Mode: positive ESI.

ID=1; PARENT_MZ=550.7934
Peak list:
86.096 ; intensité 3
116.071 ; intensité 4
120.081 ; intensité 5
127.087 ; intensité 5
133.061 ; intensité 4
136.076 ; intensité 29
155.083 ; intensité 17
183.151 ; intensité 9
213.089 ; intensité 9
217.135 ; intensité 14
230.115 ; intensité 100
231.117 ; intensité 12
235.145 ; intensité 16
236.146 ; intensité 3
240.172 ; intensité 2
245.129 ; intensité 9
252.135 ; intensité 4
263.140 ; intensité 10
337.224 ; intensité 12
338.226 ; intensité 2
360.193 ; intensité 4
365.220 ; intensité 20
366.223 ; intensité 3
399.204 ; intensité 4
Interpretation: Small ions: 136.076 C8H10NO+, 120.081 C8H10N+. Often a marker: 136.076 (tyrosine immonium); isomers are possible. RT = 2.7 min

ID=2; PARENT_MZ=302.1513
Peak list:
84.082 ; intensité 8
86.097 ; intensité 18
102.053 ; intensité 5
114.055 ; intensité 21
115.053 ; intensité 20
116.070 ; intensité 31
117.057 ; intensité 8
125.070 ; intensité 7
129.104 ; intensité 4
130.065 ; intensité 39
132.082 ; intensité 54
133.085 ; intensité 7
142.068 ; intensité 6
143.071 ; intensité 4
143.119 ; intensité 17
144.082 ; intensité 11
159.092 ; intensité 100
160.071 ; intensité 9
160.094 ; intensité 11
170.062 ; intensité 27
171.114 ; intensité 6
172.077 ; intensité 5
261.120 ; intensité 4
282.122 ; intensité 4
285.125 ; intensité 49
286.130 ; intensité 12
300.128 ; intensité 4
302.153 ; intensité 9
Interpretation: Likely trp-pro, NC(Cc1c[nH]c2ccccc12)C(=O)N1CCCC1C(=O)O or a close isomer (C16H19N3O3, [M+H]+). RT = 2.4 min

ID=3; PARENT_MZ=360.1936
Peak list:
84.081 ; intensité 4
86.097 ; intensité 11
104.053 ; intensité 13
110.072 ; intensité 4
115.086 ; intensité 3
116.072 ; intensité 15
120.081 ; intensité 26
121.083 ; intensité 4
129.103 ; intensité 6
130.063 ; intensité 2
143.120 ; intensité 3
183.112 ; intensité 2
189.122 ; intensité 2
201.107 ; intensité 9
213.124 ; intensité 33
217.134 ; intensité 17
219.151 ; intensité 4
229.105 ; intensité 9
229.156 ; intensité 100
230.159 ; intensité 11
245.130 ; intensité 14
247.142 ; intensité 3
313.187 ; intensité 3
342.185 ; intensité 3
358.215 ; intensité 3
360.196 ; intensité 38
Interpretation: C16H30N3O4S+; most likely C16H29N3O4S as [M+H]+. No structure assigned. RT = 2.4 min.
Annotated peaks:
  m/z 360.196 precursor
  m/z 229.156 C14H19N3+•
  m/z 217.134 C13H17N2O+
  m/z 213.124 C10H17N2O3+
  m/z 120.081 C8H10N+
  m/z 104.053 C4H10NS+
  m/z 86.097 C5H12N+
  m/z 84.081 C5H10N+

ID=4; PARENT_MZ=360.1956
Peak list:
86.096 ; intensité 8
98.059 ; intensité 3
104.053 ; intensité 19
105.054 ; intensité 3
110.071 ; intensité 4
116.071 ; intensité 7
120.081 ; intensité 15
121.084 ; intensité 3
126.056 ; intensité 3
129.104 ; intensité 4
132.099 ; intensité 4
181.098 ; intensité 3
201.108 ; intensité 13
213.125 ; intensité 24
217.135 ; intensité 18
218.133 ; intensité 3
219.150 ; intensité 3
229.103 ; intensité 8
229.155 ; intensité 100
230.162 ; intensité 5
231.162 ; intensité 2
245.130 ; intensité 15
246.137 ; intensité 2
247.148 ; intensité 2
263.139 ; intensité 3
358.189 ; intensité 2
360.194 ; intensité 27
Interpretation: C16H30N3O4S+; most likely C16H29N3O4S as [M+H]+. No structure assigned. RT = 2.4 min.
Annotated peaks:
  m/z 245.130 C11H21N2O2S+
  m/z 229.155 C11H21N2O3+
  m/z 229.103 C15H17S+
  m/z 217.135 C10H21N2OS+
  m/z 213.125 C13H15N3+•
  m/z 120.081 C8H10N+
  m/z 116.071 C5H10NO2+
  m/z 110.071 C5H8N3+
  m/z 104.053 C4H10NS+
  m/z 86.096 C5H12N+
Chance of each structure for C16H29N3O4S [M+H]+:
  Met-Pro-Ile, CCC(C)C(NC(=O)C1CCCN1C(=O)C(N)CCSC)C(=O)O, p=0.26
  Met-Pro-Leu, CSCCC(N)C(=O)N1CCCC1C(=O)NC(CC(C)C)C(=O)O, p=0.21
  not listed, p=0.53

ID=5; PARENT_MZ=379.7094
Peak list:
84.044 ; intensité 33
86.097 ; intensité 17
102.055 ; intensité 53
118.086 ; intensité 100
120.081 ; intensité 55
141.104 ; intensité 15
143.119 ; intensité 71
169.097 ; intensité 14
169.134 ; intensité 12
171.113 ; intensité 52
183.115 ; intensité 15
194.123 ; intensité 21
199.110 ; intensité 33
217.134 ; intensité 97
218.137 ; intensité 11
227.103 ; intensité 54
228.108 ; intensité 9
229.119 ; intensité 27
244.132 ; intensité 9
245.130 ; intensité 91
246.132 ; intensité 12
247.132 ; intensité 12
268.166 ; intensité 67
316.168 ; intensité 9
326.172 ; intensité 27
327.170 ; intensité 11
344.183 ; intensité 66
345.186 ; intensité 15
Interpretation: Small ions: 169.134 C9H17N2O+, 120.081 C8H10N+, 118.086 C5H12NO2+, 102.055 C4H8NO2+, 86.097 C5H12N+, 84.044 C4H6NO+. Often a marker: 120.081 (phenylalanine immonium), 86.097 (leucine or isoleucine immonium), 84.044 (glutamate or glutamine fragment); isomers are possible. RT = 2.6 min

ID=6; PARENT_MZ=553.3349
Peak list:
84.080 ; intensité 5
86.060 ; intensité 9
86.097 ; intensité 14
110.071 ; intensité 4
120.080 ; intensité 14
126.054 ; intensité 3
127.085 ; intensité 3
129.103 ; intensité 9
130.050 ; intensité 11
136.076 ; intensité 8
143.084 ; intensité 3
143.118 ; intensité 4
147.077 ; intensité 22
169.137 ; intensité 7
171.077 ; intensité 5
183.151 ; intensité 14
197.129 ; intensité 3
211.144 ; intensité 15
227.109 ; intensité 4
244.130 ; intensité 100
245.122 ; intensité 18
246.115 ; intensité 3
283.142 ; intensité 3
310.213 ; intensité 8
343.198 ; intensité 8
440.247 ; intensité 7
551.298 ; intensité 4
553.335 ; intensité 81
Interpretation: C26H45N6O7+; most likely C26H44N6O7 as [M+H]+. No structure assigned. This scan alone may not settle the call. RT = 2.4 min.
Annotated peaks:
  m/z 553.335 precursor
  m/z 440.247 C20H34N5O6+
  m/z 245.122 C9H17N4O4+
  m/z 211.144 C11H19N2O2+
  m/z 147.077 C5H11N2O3+
  m/z 143.118 C7H15N2O+
  m/z 136.076 C8H10NO+
  m/z 130.050 C5H8NO3+
  m/z 129.103 C6H13N2O+
  m/z 120.080 C8H10N+
  m/z 86.097 C5H12N+
  m/z 86.060 C4H8NO+
  m/z 84.080 C5H10N+

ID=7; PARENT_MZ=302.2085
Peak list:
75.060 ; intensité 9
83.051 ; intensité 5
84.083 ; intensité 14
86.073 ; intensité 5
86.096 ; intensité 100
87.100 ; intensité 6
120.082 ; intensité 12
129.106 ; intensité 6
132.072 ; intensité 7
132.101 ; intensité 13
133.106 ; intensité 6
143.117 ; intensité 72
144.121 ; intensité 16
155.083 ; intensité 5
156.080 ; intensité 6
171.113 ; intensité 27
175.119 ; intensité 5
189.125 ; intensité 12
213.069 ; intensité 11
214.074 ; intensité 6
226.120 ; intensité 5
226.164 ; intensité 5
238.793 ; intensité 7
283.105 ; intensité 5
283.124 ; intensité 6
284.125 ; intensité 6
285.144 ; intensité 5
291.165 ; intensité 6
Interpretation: C14H28N3O4+; most likely C14H27N3O4 as [M+H]+. No structure assigned. This scan alone may not settle the call. RT = 2.4 min.
Annotated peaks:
  m/z 189.125 C11H15N3+•
  m/z 171.113 C8H15N2O2+
  m/z 156.080 C11H10N+
  m/z 143.117 C7H15N2O+
  m/z 132.101 C6H14NO2+
  m/z 86.096 C5H12N+
Chance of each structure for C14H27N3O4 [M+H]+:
  Gly-Ile-Ile, CCC(C)C(NC(=O)C(NC(=O)CN)C(C)CC)C(=O)O, p=0.10
  Val-Ala-Ile, CCC(C)C(NC(=O)C(C)NC(=O)C(N)C(C)C)C(=O)O, p=0.09
  Gly-Leu-Ile, CCC(C)C(NC(=O)C(CC(C)C)NC(=O)CN)C(=O)O, p=0.08
  Gly-Ile-Leu, CCC(C)C(NC(=O)CN)C(=O)NC(CC(C)C)C(=O)O, p=0.05
  Gly-Leu-Leu, CC(C)CC(NC(=O)C(CC(C)C)NC(=O)CN)C(=O)O, p=0.03
  not listed, p=0.65

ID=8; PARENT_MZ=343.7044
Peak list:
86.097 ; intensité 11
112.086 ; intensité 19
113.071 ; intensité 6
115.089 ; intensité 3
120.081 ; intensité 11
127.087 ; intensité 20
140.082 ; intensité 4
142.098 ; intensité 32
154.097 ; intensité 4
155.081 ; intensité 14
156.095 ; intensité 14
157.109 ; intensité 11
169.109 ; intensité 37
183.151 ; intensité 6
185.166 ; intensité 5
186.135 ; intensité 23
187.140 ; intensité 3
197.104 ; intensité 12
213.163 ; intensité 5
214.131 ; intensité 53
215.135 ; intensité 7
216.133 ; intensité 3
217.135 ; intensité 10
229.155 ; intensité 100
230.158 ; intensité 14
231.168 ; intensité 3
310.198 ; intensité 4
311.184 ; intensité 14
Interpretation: Small ions: 127.087 C6H11N2O+, 120.081 C8H10N+, 113.071 C5H9N2O+, 86.097 C5H12N+. RT = 2.5 min

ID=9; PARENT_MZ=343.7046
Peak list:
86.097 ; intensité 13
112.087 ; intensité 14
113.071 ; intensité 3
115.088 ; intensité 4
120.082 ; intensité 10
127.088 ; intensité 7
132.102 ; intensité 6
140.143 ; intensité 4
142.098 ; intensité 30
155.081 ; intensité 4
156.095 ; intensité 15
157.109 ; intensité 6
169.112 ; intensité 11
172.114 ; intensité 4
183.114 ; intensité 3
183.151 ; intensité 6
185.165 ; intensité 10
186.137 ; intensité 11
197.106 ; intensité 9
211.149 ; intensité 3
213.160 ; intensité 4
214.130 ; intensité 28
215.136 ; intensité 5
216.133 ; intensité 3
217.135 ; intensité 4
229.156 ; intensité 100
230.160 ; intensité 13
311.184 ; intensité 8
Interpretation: Small ions: 120.082 C8H10N+, 86.097 C5H12N+. RT = 2.6 min

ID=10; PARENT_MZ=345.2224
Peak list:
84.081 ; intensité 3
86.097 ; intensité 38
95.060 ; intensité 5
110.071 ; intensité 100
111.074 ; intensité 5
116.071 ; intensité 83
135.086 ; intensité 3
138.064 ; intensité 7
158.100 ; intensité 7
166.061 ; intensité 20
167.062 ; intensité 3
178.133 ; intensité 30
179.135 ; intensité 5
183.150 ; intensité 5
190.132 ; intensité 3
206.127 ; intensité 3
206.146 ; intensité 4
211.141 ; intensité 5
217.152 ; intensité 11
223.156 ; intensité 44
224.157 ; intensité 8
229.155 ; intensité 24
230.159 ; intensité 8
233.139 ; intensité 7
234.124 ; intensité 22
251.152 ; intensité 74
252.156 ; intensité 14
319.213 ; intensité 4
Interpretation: Probably not a sample metabolite as such: magnesium adduct ion, MgC13H34N2O5Na+. RT = 2.6 min

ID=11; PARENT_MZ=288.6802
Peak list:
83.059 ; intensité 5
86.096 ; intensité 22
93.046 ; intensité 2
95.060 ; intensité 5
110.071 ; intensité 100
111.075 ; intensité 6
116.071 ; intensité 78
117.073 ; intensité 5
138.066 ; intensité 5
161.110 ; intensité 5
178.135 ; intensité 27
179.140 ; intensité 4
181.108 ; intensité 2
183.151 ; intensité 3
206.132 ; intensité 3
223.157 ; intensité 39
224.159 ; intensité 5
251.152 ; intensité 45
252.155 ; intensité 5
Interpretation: Small ions: 86.096 C5H12N+. Often a marker: 86.096 (leucine or isoleucine immonium); isomers are possible. RT = 2.5 min

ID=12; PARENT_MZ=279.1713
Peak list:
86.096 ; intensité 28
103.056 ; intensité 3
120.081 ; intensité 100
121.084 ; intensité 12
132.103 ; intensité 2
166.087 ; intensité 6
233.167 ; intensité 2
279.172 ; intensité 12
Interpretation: Tentatively H-Phe-Leu-OH, CC(C)CC(NC(=O)C(N)Cc1ccccc1)C(=O)O or a related isomer (C15H22N2O3, [M+H]+). Class: Carboxylic acids and derivatives. RT = 2.4 min.
Annotated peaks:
  m/z 279.172 precursor
  m/z 120.081 C8H10N+
  m/z 86.096 C5H12N+

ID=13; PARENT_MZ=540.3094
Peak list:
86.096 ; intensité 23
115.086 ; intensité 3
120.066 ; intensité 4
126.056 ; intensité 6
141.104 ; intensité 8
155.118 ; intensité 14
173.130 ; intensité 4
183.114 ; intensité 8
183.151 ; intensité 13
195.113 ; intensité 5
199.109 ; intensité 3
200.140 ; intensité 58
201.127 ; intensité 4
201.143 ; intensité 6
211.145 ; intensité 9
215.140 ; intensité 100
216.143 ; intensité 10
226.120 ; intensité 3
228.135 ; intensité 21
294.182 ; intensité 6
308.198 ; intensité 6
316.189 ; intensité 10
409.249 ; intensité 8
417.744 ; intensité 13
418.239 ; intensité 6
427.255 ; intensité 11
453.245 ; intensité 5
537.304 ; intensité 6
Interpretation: Small ions: 155.118 C8H15N2O+, 126.056 C6H8NO2+, 86.096 C5H12N+. Often a marker: 86.096 (leucine or isoleucine immonium); isomers are possible. RT = 2.6 min

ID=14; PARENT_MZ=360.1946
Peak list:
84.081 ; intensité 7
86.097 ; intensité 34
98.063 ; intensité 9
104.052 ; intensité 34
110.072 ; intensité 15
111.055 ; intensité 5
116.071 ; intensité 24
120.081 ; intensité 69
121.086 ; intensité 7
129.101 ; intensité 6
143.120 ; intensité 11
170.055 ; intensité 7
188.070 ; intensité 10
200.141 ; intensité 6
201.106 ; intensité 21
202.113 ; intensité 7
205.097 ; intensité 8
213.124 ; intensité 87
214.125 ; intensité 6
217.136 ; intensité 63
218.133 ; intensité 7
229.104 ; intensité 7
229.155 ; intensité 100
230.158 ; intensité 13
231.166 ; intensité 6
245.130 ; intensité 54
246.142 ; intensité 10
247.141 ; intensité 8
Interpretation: C16H30N3O4S+; most likely C16H29N3O4S as [M+H]+. No structure assigned. RT = 2.4 min.
Annotated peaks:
  m/z 245.130 C11H21N2O2S+
  m/z 229.155 C11H21N2O3+
  m/z 229.104 C15H17S+
  m/z 217.136 C10H21N2OS+
  m/z 213.124 C10H17N2O3+
  m/z 201.106 C9H17N2OS+
  m/z 188.070 C11H10NO2+
  m/z 170.055 C6H8N3O3+
  m/z 129.101 C6H13N2O+
  m/z 120.081 C8H10N+
  m/z 116.071 C5H10NO2+
  m/z 111.055 C5H7N2O+
  m/z 110.072 C5H8N3+
  m/z 104.052 C4H10NS+
  m/z 86.097 C5H12N+
  m/z 84.081 C5H10N+

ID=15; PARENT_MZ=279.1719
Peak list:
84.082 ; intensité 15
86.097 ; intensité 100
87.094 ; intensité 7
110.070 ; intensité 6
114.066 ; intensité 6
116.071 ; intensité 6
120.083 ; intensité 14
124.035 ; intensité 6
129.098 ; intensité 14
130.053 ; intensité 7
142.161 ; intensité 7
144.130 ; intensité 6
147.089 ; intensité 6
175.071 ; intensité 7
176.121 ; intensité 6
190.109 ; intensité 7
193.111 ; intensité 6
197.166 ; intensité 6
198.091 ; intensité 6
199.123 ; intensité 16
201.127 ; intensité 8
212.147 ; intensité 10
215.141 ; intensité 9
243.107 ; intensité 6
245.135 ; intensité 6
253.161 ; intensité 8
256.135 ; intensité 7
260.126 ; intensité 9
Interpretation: C15H23N2O3+; most likely C15H22N2O3 as [M+H]+. No structure assigned. This scan alone may not settle the call. RT = 2.4 min.
Annotated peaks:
  m/z 201.127 C14H17O+ (CH6N2O2 lost)
  m/z 199.123 C13H15N2+ (C2H8O3 lost)
  m/z 198.091 C13H12NO+ (C2H11NO2 lost)
  m/z 197.166 C11H21N2O+ (C4H2O2 lost)
  m/z 116.071 C5H10NO2+
  m/z 86.097 C5H12N+
Chance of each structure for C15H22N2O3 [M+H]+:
  H-Leu-Phe-OH, CC(C)CC(N)C(=O)NC(Cc1ccccc1)C(=O)O, p=0.12
  H-Ile-Phe, CCC(C)C(N)C(=O)NC(Cc1ccccc1)C(=O)O, p=0.04
  not listed, p=0.84

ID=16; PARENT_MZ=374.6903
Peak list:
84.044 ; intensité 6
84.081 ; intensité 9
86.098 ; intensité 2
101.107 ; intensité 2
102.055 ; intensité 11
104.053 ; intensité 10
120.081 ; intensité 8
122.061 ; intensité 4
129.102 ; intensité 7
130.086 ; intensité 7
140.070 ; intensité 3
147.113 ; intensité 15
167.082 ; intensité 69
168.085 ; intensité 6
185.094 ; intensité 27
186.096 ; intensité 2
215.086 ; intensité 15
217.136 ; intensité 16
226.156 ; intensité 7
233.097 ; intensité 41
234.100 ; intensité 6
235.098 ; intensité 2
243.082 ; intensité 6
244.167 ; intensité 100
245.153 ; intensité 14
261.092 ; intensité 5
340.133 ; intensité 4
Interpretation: Small ions: 120.081 C8H10N+, 102.055 C4H8NO2+, 84.081 C5H10N+, 84.044 C4H6NO+. RT = 2.4 min

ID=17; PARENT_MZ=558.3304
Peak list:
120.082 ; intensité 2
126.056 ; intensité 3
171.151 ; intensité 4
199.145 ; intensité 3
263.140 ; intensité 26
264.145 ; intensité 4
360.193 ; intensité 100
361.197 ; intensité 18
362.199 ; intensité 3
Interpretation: Likely CC(C)C(N)C(=O)NC(C(=O)N1CCCC1C(=O)N1CCCC1C(=O)NC(Cc1ccccc1)C(=O)O)C(C)C or a close isomer (C29H43N5O6, [M+H]+). Class: Polypeptides. RT = 2.6 min.
Annotated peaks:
  m/z 360.193 C19H26N3O4+
Chance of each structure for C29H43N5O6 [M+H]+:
  CC(C)C(N)C(=O)NC(C(=O)N1CCCC1C(=O)N1CCCC1C(=O)NC(Cc1ccccc1)C(=O)O)C(C)C, p=0.78
  not listed, p=0.22

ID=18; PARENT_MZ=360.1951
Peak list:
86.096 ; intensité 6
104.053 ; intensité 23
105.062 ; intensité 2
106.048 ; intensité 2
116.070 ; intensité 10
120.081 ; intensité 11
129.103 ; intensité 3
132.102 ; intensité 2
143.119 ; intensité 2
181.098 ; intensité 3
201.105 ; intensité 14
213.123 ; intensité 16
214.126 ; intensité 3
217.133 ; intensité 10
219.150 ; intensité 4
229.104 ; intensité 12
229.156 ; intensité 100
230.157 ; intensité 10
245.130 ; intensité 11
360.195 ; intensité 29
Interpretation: C16H30N3O4S+; most likely C16H29N3O4S as [M+H]+. No structure assigned. RT = 2.4 min.
Annotated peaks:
  m/z 360.195 precursor
  m/z 229.156 C11H21N2O3+
  m/z 229.104 C15H17S+
  m/z 217.133 C13H17N2O+
  m/z 213.123 C10H17N2O3+
  m/z 201.105 C9H17N2OS+
  m/z 120.081 C8H10N+
  m/z 116.070 C5H10NO2+
  m/z 104.053 C4H10NS+
  m/z 86.096 C5H12N+
Chance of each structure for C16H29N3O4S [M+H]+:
  Met-Pro-Ile, CCC(C)C(NC(=O)C1CCCN1C(=O)C(N)CCSC)C(=O)O, p=0.26
  Met-Pro-Leu, CSCCC(N)C(=O)N1CCCC1C(=O)NC(CC(C)C)C(=O)O, p=0.21
  not listed, p=0.53

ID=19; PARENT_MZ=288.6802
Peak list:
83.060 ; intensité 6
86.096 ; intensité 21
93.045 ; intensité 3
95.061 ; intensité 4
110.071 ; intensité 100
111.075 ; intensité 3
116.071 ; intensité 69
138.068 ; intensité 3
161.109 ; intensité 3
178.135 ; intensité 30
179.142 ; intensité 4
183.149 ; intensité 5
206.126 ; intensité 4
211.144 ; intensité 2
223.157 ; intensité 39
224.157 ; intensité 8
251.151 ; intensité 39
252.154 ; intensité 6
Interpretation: Small ions: 86.096 C5H12N+, 83.060 C4H7N2+. Often a marker: 86.096 (leucine or isoleucine immonium); isomers are possible. RT = 2.5 min

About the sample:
Species named by the depositors: Homo sapiens
Instrument: maXis
Extract: SPE, 100% methanol elution
Strain: Bacteroides dorei CL02T12C06
Method: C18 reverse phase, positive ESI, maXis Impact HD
Medium: reinforced clostridial medium
Setting: anaerobic
Material: culture supernatant
Dataset: HMP cultures full set
MassIVE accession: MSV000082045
